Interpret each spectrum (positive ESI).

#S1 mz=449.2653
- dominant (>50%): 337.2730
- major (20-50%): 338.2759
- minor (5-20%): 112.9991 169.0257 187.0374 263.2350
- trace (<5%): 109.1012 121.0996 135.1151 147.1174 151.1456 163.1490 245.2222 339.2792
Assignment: [M+H]+ of C22H41O7P; a weak lead is CCCCCC=CCC=CCCCCCCCC(=O)OCC(O)COP(=O)(O)OC or something close to it. Class: Glycerophospholipids. Estimated probability 0.60. It comes off at 6.2 min.
Fragment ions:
m/z 337.2730 C21H37O3+
m/z 263.2350 C18H31O+
m/z 169.0257 C4H10O5P+
m/z 163.1490 C12H19+
m/z 112.9991 CH6O4P+
Structure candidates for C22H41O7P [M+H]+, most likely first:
60% CCCCCC=CCC=CCCCCCCCC(=O)OCC(O)COP(=O)(O)OC
4% CCCCCC=CCC=CCCCCCCCC(=O)OC(CO)COP(=O)(O)OC (in silico)
36% something else

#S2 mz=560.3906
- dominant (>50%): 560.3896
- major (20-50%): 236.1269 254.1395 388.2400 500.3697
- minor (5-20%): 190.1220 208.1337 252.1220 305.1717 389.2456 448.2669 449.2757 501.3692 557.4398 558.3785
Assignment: Likely formula C31H55NO6 ([M+Na]+, ion C31H55NNaO6+). A better scan would help confirm this. Estimated probability 0.78. It comes off at 8.4 min.
Fragment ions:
m/z 560.3896 precursor
m/z 500.3697 C29H51NNaO4+ loss of C2H4O2
m/z 448.2669 C23H39NNaO6+
m/z 305.1717 C16H26NaO4+
m/z 254.1395 C13H20NO4+
m/z 208.1337 C12H18NO2+
m/z 190.1220 C12H16NO+

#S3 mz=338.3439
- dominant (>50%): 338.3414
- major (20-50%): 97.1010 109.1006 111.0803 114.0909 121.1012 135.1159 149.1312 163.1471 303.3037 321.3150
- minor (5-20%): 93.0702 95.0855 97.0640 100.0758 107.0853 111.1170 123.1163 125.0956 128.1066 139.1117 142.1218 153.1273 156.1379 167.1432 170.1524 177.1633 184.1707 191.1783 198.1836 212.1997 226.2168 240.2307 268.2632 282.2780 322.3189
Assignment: Likely the lipid FA 22:1 amide (C22H43NO, [M+H]+). Estimated probability 0.71. It comes off at 8.6 min.
Fragment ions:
m/z 338.3414 precursor
m/z 321.3150 C22H41O+ loss of NH3
m/z 303.3037 C22H39+ loss of H2O + NH3
m/z 282.2780 C18H36NO+ loss of C4H8
m/z 268.2632 C17H34NO+ loss of C5H10
m/z 240.2307 C15H30NO+ loss of C7H14
m/z 226.2168 C14H28NO+
m/z 212.1997 C13H26NO+
m/z 198.1836 C12H24NO+
m/z 184.1707 C11H22NO+
m/z 177.1633 C13H21+
m/z 167.1432 C11H19O+
m/z 163.1471 C12H19+
m/z 156.1379 C9H18NO+
m/z 153.1273 C10H17O+
m/z 149.1312 C11H17+
m/z 142.1218 C8H16NO+
m/z 139.1117 C9H15O+
m/z 135.1159 C10H15+
m/z 128.1066 C7H14NO+
m/z 125.0956 C8H13O+
m/z 123.1163 C9H15+
m/z 121.1012 C9H13+
m/z 114.0909 C6H12NO+
m/z 111.1170 C8H15+
m/z 111.0803 C7H11O+
m/z 109.1006 C8H13+
m/z 107.0853 C8H11+
m/z 100.0758 C5H10NO+
m/z 97.1010 C7H13+
m/z 97.0640 C6H9O+
m/z 95.0855 C7H11+
m/z 93.0702 C7H9+

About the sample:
Organism: Solanum umbelliferum
Acquired on: maXis
Study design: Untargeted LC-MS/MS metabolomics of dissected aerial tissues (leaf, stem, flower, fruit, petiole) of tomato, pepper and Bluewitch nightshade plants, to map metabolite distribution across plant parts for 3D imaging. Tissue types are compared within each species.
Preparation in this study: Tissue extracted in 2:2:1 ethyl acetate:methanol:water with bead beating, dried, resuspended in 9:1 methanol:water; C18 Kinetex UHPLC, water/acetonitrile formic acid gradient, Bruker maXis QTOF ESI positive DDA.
Material: stem
Method: maXis QTOF, C18, positive mode
Study: 3D Nightshade MaXis
MassIVE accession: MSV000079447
